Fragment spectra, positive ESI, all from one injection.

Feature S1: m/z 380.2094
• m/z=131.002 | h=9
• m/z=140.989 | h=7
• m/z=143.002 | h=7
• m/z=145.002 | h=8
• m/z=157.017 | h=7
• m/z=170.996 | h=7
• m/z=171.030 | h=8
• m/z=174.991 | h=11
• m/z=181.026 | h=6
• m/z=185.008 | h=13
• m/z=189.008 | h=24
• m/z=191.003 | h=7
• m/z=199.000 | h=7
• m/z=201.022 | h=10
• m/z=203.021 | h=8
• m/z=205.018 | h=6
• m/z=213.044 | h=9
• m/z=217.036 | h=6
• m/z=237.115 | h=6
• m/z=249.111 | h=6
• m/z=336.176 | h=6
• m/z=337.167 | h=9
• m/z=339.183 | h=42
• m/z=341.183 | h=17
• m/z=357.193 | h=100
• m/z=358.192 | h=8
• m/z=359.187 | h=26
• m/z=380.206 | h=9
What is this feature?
Likely metal adduct ion. Confidence 0.67. It comes off at 611 s.

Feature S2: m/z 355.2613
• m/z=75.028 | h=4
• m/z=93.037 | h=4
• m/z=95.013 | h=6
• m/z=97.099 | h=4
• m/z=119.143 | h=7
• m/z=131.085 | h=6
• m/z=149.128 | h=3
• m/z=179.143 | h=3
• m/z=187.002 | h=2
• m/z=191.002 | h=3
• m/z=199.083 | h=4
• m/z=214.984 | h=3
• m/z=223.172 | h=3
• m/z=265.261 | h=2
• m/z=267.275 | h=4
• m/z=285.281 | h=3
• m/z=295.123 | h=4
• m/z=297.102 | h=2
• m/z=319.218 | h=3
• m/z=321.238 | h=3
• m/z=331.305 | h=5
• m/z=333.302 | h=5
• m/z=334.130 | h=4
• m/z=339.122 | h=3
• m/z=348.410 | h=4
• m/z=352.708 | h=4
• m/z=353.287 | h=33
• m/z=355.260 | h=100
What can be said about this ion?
Ion formula probably C22H36NaO2+. This ion alone may not settle the call. It comes off at 612 s.

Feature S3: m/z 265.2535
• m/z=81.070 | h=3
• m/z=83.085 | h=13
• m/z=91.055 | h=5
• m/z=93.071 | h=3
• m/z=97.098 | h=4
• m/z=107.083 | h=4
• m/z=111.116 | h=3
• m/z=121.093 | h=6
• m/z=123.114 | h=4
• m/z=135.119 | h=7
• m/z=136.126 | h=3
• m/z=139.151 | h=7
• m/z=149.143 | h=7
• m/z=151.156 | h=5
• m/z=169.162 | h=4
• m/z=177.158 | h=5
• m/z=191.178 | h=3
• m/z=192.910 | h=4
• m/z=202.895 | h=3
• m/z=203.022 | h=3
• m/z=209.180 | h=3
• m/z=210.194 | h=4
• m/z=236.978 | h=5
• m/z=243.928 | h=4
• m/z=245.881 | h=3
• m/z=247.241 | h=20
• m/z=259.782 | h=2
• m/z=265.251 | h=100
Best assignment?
Ion C18H33O+, likely [M+H-H2O]+ of C18H34O2; structure open. It comes off at 612 s.

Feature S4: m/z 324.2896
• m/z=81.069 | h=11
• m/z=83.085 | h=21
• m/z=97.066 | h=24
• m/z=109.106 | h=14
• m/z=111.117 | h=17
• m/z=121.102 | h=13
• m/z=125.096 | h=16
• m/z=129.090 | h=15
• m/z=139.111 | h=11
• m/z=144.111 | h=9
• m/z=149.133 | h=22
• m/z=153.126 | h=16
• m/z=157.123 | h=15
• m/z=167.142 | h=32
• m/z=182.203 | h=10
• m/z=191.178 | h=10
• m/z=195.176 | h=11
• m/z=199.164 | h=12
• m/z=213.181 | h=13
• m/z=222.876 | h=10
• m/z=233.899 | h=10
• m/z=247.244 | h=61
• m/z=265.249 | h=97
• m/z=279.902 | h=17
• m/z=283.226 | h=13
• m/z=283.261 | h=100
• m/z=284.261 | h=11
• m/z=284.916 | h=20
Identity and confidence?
Composition C20H38NO2+; not identified further. A better scan would help confirm this. It comes off at 615 s.

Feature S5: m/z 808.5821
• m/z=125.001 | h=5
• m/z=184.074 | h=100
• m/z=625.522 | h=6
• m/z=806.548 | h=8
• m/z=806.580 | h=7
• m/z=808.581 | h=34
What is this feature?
Ion formula probably C44H84NNaO8P+. Confidence 0.58. It comes off at 616 s.
Peak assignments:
625.522 C41H69O4+
808.581 C44H84NNaO8P+ precursor

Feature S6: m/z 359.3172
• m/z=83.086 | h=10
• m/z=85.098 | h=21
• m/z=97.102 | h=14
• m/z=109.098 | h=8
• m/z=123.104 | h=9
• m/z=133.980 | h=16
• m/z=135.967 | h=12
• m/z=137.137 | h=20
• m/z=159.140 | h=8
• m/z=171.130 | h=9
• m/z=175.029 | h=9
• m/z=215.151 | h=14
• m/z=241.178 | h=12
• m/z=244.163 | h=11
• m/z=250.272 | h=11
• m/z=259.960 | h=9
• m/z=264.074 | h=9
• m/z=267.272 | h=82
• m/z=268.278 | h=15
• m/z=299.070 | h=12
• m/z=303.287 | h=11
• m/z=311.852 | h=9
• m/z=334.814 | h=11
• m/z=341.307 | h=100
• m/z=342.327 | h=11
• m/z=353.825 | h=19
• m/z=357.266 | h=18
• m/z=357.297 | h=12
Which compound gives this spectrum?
Ion formula probably C21H43O4+. Much of the strong signal is not assigned to this ion. It comes off at 621 s.

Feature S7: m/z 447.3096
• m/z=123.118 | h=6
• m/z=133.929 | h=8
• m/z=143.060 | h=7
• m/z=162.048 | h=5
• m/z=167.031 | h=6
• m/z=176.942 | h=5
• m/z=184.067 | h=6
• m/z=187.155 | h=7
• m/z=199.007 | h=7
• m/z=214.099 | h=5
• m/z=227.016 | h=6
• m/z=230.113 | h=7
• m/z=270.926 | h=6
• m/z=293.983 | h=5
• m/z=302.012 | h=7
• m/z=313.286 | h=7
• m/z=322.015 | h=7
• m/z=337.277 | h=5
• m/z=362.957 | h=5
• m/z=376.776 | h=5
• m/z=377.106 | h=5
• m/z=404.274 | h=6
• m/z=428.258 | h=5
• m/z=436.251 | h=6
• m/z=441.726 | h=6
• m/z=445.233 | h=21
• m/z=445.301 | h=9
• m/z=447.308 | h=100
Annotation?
Low-mass fragments fit 143.060 C9H7N2+. No formula scored well. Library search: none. It comes off at 634 s.

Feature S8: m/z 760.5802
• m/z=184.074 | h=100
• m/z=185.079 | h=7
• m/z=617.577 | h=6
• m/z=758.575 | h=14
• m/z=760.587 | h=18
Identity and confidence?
A weak lead: PC 34:2, C42H80NO8P, [M+H]+. The selected precursor is its M+2 isotope peak. Confidence 0.55. It comes off at 648 s.

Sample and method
Organism or sample type: Mus musculus
MS platform: maXis
Treatment: Streptococcus with saline
Material: small intestine
Project: CalTech murine model autism study
